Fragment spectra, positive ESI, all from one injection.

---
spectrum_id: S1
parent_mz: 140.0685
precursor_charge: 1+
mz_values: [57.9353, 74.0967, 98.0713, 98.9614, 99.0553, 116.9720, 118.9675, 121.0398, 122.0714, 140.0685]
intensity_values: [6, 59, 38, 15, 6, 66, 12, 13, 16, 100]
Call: By mass alone: 99.0553 C4H7N2O+, 98.0713 C4H8N3+. Retention 8.3 min.

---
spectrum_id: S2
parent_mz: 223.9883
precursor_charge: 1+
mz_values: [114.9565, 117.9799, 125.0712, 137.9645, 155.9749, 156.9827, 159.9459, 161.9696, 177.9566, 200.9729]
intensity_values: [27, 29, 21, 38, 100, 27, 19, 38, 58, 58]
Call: Reads as inorganic or metal-containing ion. Retention 8.3 min.

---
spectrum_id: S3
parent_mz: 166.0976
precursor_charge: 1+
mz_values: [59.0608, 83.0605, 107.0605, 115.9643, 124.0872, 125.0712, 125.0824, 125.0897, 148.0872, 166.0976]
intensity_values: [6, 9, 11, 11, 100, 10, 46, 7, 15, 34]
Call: Losses from the precursor: H2O to 148.0872, C2H2O to 124.0872. Assigned ions: 148.0872 C8H10N3+, 124.0872 C6H10N3+, 107.0605 C6H7N2+. Ion C8H12N3O+, likely [M+H]+ of C8H11N3O; structure open. Retention 8.3 min.
Ranked candidates for C8H11N3O [M+H]+: N-(2,5-dimethylpyrimidin-4-yl)acetamide, CC(=O)Nc1nc(C)ncc1C (in silico): 0.09 | CC(=O)Nc1cnc(C)nc1C (in silico): 0.04 | CC(=O)Nc1nc(C)cnc1C (in silico): 0.04 | something else: 0.83

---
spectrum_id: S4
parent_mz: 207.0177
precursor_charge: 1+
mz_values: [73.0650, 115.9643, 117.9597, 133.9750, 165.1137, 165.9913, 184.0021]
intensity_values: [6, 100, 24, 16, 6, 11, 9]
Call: Reads as inorganic or metal-containing ion. Retention 8.3 min.

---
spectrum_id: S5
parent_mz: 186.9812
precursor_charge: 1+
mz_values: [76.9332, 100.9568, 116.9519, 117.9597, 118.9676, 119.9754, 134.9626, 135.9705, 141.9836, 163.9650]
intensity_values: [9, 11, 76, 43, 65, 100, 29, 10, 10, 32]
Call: Reads as inorganic or metal-containing ion. Retention 8.3 min.

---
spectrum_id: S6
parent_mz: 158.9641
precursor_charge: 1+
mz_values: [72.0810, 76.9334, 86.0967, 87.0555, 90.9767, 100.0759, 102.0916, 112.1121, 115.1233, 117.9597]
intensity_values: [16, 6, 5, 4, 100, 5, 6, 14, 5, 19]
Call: Reads as inorganic or metal-containing ion. A better scan would help confirm this. Retention 8.3 min.

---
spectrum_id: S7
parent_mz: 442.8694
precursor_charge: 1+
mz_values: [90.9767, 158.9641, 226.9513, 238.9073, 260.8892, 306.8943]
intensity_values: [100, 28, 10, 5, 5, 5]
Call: Reads as inorganic or metal-containing ion. Retention 8.3 min.

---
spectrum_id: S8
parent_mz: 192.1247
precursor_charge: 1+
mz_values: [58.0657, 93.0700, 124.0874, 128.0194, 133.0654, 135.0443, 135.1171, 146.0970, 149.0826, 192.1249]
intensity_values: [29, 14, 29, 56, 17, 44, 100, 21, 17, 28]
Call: The ion is C9H14N5+. A better scan would help confirm this. Much of the strong signal is not assigned to this ion. Retention 8.3 min.

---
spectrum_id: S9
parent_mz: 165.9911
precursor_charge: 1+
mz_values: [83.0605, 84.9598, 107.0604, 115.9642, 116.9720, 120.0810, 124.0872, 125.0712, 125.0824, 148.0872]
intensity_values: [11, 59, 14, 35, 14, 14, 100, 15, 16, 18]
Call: Reads as inorganic or metal-containing ion. A better scan would help confirm this. Retention 8.3 min.

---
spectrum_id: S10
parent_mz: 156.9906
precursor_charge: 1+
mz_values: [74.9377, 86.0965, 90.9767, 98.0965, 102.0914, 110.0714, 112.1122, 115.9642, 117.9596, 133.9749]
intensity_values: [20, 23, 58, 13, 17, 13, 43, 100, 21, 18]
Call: Reads as inorganic or metal-containing ion. A better scan would help confirm this. Retention 8.3 min.

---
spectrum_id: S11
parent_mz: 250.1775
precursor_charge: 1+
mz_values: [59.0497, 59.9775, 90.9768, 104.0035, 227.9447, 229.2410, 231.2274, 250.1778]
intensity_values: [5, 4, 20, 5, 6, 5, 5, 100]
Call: Tentative composition C13H25NNaO2+. This ion alone may not settle the call. Retention 8.3 min.

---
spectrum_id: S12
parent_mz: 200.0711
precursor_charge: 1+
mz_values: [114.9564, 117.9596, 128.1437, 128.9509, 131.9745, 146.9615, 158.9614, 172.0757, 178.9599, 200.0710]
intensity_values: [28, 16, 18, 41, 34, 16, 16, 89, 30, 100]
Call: Losses from the precursor: CO to 172.0757. Tentative composition C12H10NO2+. The call may need more than this one scan. Much of the strong signal is not assigned to this ion. Retention 8.3 min.

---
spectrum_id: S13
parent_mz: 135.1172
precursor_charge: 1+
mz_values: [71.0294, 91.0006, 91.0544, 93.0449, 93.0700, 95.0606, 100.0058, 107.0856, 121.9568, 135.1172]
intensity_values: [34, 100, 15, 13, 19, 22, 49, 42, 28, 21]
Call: Losses from the precursor: C2H4 to 107.0856, C3H6 to 93.0700. Tentative composition C10H15+. The call may need more than this one scan. Much of the strong signal is not assigned to this ion. Retention 8.3 min.

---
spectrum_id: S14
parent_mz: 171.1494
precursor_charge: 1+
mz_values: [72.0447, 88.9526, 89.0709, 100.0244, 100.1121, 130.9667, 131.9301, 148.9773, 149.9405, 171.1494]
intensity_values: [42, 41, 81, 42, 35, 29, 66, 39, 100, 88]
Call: Tentative composition C9H19N2O+. Much of the strong signal is not assigned to this ion. Retention 8.4 min.

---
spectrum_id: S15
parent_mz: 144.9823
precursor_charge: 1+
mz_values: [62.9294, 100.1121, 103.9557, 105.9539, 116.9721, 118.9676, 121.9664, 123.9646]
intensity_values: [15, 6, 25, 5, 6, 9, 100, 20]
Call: Reads as inorganic or metal-containing ion. Retention 8.4 min.
